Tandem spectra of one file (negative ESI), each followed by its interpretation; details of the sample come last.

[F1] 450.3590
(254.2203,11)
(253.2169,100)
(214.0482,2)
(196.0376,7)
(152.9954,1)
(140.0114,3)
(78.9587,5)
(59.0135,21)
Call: Composition C27H48NO4-; not identified further. A better scan would help confirm this. (p = 0.94) The spectrum may be mixed. It comes off at 80 s. Energy setting: 35.
Peak formulas, by exact mass: 253.2169 = C16H29O2- | 59.0135 = C2H3O2-

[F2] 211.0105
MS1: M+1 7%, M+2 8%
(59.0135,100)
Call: Best ion formula, uncertain: C6H11O4S2-. A better scan would help confirm this. (p = 0.89). It comes off at 80 s. Energy setting: 35.
Peak formulas, by exact mass: 59.0135 = C2H3O2-

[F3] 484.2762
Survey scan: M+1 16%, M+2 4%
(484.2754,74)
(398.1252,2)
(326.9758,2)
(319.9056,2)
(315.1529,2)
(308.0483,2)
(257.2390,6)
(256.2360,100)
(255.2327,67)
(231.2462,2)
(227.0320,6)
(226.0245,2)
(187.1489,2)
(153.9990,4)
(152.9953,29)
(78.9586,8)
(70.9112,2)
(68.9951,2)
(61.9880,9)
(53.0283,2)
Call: Composition C22H44O9P-; not identified further. What was isolated is the M+1 isotope of that ion. It comes off at 75 s. Energy setting: 35.

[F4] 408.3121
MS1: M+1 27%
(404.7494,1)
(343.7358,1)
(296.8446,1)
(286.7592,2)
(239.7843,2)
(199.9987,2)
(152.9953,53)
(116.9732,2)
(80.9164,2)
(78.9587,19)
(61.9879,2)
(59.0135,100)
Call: Best ion formula, uncertain: C24H42NO4-. A better scan would help confirm this. (p = 0.80). It comes off at 80 s. Energy setting: 35.
Peak formulas, by exact mass: 59.0135 = C2H3O2-

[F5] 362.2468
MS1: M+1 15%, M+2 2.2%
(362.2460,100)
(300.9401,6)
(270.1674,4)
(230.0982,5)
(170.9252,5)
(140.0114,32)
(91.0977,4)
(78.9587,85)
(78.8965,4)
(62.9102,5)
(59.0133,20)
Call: Composition C18H37NO4P-; not identified further. A better scan would help confirm this. (p = 0.93). It comes off at 81 s. Energy setting: 35.
Peak formulas, by exact mass: 362.2460 = C18H37NO4P- precursor | 140.0114 = C2H7NO4P- | 78.9587 = O3P-

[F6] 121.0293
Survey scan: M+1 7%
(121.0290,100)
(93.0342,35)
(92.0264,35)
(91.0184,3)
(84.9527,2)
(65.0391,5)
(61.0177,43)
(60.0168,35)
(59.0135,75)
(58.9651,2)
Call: Ion C7H5O2-, likely [M-H]- of C7H6O2; structure open. It comes off at 74 s. Energy setting: 35.

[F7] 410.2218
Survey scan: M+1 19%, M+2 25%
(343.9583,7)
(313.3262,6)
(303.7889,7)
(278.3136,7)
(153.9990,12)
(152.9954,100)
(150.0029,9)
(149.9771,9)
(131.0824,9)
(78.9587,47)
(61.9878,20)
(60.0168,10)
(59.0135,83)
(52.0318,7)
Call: Composition C21H33ClN3O3-; not identified further. A better scan would help confirm this. (p = 0.90). It comes off at 79 s. Energy setting: 35.
Peak formulas, by exact mass: 131.0824 = C5H11N2O2- | 78.9587 = CClO2- | 59.0135 = C2H3O2-

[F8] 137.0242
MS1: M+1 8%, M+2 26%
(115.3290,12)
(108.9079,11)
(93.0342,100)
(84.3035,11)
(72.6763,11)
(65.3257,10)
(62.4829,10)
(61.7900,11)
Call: Best ion formula, uncertain: C7H5O3-. (p = 0.80). It comes off at 77 s. Energy setting: 35.
Peak formulas, by exact mass: 93.0342 = C6H5O-
Ranked candidates for C7H6O3 [M-H]-: Salicylic acid, O=C(O)c1ccccc1O (15%) | none of these (85%)

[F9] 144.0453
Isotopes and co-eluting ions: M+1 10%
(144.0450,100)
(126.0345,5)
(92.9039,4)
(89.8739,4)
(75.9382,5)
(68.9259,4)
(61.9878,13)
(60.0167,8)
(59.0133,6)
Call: Best ion formula, uncertain: C9H6NO-. A better scan would help confirm this. It comes off at 75 s. Energy setting: 35.

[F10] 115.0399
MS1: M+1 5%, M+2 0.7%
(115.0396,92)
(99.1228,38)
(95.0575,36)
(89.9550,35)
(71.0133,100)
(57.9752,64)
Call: Composition C5H7O3-; not identified further. A better scan would help confirm this. It comes off at 78 s. Energy setting: 35.

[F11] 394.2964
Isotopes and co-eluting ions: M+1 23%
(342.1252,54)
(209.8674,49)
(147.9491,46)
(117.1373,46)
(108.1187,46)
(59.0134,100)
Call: Composition C23H40NO4-; not identified further. Some main peaks are unassigned, so the spectrum may be mixed. It comes off at 80 s. Energy setting: 35.

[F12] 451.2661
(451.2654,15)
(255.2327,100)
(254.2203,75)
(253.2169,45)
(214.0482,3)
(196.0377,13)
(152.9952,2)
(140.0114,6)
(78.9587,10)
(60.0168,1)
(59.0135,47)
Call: Probably LPE 16:1, C21H42NO7P, as [M-H]-. What was isolated is the M+1 isotope of that ion. (p = 0.79). It comes off at 79 s. Energy setting: 35.

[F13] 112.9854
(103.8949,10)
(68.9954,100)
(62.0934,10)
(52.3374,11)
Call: [M-H]- of C2HF3O2, probably Trifluoroacetic acid, O=C(O)C(F)(F)F. Likely class: Carboxylic acids and derivatives. A better scan would help confirm this. (p = 0.78) The spectrum may be mixed. It comes off at 79 s. Energy setting: 35.
Peak formulas, by exact mass: 68.9954 = CF3-
Ranked candidates for C2HF3O2 [M-H]-: Trifluoroacetic acid, O=C(O)C(F)(F)F (78%) | none of these (22%)

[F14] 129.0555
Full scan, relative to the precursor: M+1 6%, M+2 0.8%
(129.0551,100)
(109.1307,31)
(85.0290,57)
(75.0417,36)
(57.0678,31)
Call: Best ion formula, uncertain: C6H9O3-. It comes off at 74 s. Energy setting: 35.

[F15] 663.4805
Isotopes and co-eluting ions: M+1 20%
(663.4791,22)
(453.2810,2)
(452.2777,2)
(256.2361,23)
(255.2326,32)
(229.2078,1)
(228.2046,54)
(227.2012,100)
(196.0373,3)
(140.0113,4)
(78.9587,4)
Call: Lipid PE 30:0 (C35H70NO8P, [M-H]-); chains and positions are not fixed. What was isolated is the M+1 isotope of that ion. (p = 0.92). It comes off at 79 s. Energy setting: 35.

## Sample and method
Source: Vibrio cholerae
Mass spectrometer: Thermo Fusion Orbitrap
Method: hilic neg
Material: bacterial cells
Strain: N16961 background
Sample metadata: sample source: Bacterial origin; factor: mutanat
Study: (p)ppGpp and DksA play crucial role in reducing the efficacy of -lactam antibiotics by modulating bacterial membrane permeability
